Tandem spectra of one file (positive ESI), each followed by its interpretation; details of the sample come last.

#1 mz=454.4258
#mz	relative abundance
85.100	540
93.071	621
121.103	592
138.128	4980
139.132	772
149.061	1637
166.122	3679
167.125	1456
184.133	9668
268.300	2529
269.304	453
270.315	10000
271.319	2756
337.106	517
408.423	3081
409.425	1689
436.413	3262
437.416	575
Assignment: [M+H]+ of C28H55NO3; a weak lead is 10-(octadecylamino)-10-oxodecanoic acid, CCCCCCCCCCCCCCCCCCNC(=O)CCCCCCCCC(=O)O or something close to it. Likely class: Fatty Acyls. Retention time: 9.2 min.
Structure candidates for C28H55NO3 [M+H]+, most likely first: 10-(octadecylamino)-10-oxodecanoic acid, CCCCCCCCCCCCCCCCCCNC(=O)CCCCCCCCC(=O)O 0.69 | something else 0.31
Peak assignments: 436.413 = C28H54NO2+ (loss of H2O) | 408.423 = C27H54NO+ (loss of CH2O2) | 270.315 = C18H40N+ (loss of C10H16O3) | 268.300 = C18H38N+ (loss of C10H18O3) | 184.133 = C10H18NO2+ | 166.122 = C10H16NO+ | 138.128 = C9H16N+ | 121.103 = C9H13+ | 93.071 = C7H9+ | 85.100 = C6H13+

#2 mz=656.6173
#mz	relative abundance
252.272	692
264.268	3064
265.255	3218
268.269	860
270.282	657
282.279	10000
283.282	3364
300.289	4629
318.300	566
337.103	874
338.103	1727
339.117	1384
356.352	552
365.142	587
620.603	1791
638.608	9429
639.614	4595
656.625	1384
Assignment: A weak lead: Cer 40:0;O4, C40H81NO5, [M+H]+. Retention time: 9.4 min.
Peak assignments: 656.625 = C40H82NO5+ (precursor) | 638.608 = C40H80NO4+ (loss of H2O) | 620.603 = C40H78NO3+ (loss of 2 H2O) | 356.352 = C22H46NO2+ | 318.300 = C18H40NO3+ | 300.289 = C18H38NO2+ | 282.279 = C18H36NO+ | 270.282 = C17H36NO+ | 265.255 = C18H33O+ | 264.268 = C18H34N+ | 252.272 = C17H34N+

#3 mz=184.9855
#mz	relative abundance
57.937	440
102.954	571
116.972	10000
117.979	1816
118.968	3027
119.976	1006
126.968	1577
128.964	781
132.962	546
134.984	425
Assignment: Likely inorganic or metal-containing ion. Retention time: 10.0 min.

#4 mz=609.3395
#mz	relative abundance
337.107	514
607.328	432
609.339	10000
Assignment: Best ion formula, uncertain: C34H50NaO8+. A better scan would help confirm this. Retention time: 9.9 min.
Peak assignments: 609.339 = C34H50NaO8+ (precursor) | 337.107 = C18H18NaO5+

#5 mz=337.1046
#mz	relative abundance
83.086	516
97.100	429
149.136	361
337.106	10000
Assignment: Best ion formula, uncertain: C18H18NaO5+. A better scan would help confirm this. Retention time: 9.6 min.
Peak assignments: 337.106 = C18H18NaO5+ (precursor) | 97.100 = C7H13+ | 83.086 = C6H11+

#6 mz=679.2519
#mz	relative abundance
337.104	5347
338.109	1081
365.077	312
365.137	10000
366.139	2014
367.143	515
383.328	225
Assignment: Candidate ion formulas, none certain: C33H44O13P+ (100% of fragment height). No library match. Retention time: 9.8 min.

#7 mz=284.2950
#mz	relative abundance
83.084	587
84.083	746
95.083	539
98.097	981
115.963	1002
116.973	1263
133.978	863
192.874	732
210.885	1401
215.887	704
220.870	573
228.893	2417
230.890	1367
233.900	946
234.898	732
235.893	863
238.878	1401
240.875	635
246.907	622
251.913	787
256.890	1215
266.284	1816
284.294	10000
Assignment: Composition C18H38NO+; not identified further. Possibly formed in the source. Retention time: 9.3 min.

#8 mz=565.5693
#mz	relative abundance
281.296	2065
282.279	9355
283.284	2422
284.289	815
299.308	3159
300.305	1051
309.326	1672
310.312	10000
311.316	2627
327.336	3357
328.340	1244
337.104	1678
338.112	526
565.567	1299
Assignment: [M+H]+ of C36H72N2O2; probably N-[2-(hexadecanoylamino)ethyl]octadecanamide, CCCCCCCCCCCCCCCCCC(=O)NCCNC(=O)CCCCCCCCCCCCCCC or a near isomer. Likely class: Fatty Acyls. Retention time: 9.3 min.
Structure candidates for C36H72N2O2 [M+H]+, most likely first: N-[2-(hexadecanoylamino)ethyl]octadecanamide, CCCCCCCCCCCCCCCCCC(=O)NCCNC(=O)CCCCCCCCCCCCCCC 0.73 | something else 0.27
Peak assignments: 565.567 = C36H73N2O2+ (precursor) | 327.336 = C20H43N2O+ | 310.312 = C20H40NO+ | 309.326 = C20H41N2+ | 299.308 = C18H39N2O+ | 282.279 = C18H36NO+ | 281.296 = C18H37N2+

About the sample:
Acquired on: maXis
Study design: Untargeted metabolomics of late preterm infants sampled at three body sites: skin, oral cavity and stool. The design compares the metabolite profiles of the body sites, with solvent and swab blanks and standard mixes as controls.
Method: C18 RP-UPLC maXis Impact positive mode
Run type: blank
Repository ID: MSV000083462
